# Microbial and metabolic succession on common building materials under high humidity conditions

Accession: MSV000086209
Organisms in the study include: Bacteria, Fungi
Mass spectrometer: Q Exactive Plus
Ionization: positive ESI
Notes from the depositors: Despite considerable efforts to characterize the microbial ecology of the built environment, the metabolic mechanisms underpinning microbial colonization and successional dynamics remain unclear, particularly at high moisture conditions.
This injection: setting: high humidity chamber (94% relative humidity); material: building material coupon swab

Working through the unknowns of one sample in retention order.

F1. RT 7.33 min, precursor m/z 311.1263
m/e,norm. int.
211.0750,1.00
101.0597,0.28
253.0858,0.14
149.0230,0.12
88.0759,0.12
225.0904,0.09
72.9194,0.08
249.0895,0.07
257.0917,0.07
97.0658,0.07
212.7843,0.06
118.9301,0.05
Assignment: Low-mass fragments fit 88.0759 C4H10NO+. Candidate ion formulas, none certain: C11H23N2O6S+ (77% of fragment height). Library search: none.

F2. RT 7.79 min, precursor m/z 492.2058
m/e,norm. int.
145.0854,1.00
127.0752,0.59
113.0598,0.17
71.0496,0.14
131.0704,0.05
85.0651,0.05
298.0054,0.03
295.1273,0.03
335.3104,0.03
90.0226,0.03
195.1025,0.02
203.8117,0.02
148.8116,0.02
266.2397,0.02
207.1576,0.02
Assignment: Ion C21H34NO12+, likely [M+NH4]+ of C21H30O12; structure open.
Peaks:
71.0496: C4H7O+
85.0651: C5H9O+
113.0598: C6H9O2+
127.0752: C7H11O2+
131.0704: C6H11O3+
145.0854: C7H13O3+

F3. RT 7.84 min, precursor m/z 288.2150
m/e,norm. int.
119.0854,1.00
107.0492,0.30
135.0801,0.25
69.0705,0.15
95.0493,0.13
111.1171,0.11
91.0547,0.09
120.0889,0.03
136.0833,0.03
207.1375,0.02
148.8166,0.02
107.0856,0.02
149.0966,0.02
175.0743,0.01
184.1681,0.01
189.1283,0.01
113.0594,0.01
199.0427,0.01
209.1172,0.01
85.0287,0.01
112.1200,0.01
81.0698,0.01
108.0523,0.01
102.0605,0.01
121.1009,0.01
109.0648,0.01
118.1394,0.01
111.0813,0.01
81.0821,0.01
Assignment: Ion formula probably C15H30NO4+.
Peaks:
69.0705: C5H9+
91.0547: C7H7+
95.0493: C6H7O+
107.0492: C7H7O+
111.1171: C8H15+
119.0854: C9H11+
135.0801: C9H11O+

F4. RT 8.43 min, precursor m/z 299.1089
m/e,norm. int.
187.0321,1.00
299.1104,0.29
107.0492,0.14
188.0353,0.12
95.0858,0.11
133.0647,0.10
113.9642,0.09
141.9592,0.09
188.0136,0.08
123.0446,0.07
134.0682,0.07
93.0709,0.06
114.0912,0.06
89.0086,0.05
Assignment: The ion is C12H20NaO7+. Another ion of the same compound would help confirm this. Much of the strong signal is not assigned to this ion.

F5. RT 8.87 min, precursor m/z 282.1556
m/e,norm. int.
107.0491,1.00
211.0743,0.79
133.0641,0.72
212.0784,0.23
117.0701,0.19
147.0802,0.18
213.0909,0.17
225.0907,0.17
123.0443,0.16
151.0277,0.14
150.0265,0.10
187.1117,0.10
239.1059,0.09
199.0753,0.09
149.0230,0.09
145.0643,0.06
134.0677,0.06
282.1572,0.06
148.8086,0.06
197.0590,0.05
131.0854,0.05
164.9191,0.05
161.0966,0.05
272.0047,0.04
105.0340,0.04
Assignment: No confident formula. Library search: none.

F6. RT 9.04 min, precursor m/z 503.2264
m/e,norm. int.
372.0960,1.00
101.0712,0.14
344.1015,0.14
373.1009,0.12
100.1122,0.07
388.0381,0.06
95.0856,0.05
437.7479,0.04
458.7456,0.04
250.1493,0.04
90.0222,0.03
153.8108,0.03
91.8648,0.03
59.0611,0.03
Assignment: Low-mass fragments fit 101.0712 C4H9N2O+, 100.1122 C6H14N+. No confident formula. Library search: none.

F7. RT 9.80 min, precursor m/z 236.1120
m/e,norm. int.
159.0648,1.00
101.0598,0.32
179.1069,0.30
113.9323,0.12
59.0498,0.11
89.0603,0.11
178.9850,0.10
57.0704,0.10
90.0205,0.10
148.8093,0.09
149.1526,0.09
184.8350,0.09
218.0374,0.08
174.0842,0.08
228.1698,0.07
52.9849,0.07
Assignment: Ion C9H18NO6+, likely [M+NH4]+ of C9H14O6; structure open. This scan alone may not settle the call.
Possible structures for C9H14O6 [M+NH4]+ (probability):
1,1-diacetyloxypropan-2-yl acetate, CC(=O)OC(C)C(OC(C)=O)OC(C)=O (21%)
triacetin, CC(=O)OCC(COC(C)=O)OC(C)=O (20%)
not listed (59%)
Peaks:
57.0704: C4H9+
59.0498: C3H7O+
89.0603: C4H9O2+
101.0598: C5H9O2+
159.0648: C7H11O4+

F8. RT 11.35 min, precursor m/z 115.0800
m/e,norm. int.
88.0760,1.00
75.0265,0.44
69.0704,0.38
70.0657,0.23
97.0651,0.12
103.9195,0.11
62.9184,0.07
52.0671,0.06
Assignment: No confident formula. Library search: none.

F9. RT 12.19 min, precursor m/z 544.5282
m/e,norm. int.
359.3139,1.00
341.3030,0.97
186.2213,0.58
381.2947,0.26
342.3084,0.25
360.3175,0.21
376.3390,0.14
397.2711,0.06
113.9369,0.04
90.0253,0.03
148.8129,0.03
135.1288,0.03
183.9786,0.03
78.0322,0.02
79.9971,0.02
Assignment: Ion formula probably C33H70NO4+.

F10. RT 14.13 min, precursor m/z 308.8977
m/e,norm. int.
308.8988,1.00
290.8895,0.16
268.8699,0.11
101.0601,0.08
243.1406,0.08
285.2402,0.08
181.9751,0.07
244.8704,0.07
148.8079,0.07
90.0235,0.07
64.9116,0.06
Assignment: Reads as inorganic or metal-containing ion.
